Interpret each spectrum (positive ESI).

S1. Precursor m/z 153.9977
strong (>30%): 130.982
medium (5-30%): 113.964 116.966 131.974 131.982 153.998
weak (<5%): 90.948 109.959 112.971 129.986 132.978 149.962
Likely inorganic or metal-containing ion. Confidence 0.80. Eluted at 50 s.

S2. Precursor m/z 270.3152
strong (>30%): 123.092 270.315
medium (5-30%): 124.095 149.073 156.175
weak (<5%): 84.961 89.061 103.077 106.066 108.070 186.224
Best ion formula, uncertain: C18H40N+. This scan alone may not settle the call. Much of the strong signal is not assigned to this ion. Eluted at 53 s.

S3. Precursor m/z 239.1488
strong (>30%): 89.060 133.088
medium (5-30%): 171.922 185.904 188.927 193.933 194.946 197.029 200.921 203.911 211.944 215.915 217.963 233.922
Likely pentaethylene glycol, OCCOCCOCCOCCOCCO or a close isomer (C10H22O6, [M+H]+). Much of the strong signal is not assigned to this ion. Eluted at 54 s.

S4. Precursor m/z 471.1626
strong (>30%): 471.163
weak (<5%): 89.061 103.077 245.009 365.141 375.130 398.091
Composition C20H32KO10+; not identified further. Another ion of the same compound would help confirm this. Eluted at 53 s.

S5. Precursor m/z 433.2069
strong (>30%): 155.070 433.206 [C20H33O10+ precursor]
medium (5-30%): 83.050 [C5H7O+] 111.044 [C6H7O2+] 156.074 173.081 [C8H13O4+] 217.107 [C10H17O5+] 389.180 [C18H29O9+]
weak (<5%): 113.060 127.075 [C7H11O2+] 129.055 [C6H9O3+] 174.084 199.096 261.133
[M+H]+ of C20H32O10; best candidate, uncertain: 1,4,7,14,17,20-hexaoxacyclohexacosane-8,13,21,26-tetrone, O=C1CCCCC(=O)OCCOCCOC(=O)CCCCC(=O)OCCOCCO1. Likely class: Carboxylic acids and derivatives. Confidence 0.67. Eluted at 54 s.
Candidates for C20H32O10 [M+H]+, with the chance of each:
- 1,4,7,14,17,20-hexaoxacyclohexacosane-8,13,21,26-tetrone, O=C1CCCCC(=O)OCCOCCOC(=O)CCCCC(=O)OCCOCCO1 (67%)
- none of these (33%)

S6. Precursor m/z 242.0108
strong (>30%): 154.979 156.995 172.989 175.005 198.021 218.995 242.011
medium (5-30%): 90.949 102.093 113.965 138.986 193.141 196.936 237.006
Reads as iron adduct ion (FeC8H12NO4+). Confidence 0.91. Eluted at 52 s.

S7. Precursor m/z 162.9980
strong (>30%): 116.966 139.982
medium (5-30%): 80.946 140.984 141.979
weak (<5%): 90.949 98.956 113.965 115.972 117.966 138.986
Likely inorganic or metal-containing ion. Confidence 0.80. Eluted at 51 s.

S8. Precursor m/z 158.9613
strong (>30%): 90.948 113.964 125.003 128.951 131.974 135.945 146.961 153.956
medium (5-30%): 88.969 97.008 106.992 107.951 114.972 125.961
Likely inorganic or metal-containing ion. Confidence 0.80. Eluted at 50 s.

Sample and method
Organism or sample type: Homo sapiens
Instrument: Q Exactive
Preparation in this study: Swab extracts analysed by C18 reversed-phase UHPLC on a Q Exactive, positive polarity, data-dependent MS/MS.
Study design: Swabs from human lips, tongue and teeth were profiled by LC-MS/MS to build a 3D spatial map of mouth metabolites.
Material: mouth swab
Method: C18 RP-UHPLC, Q Exactive, positive mode
Study: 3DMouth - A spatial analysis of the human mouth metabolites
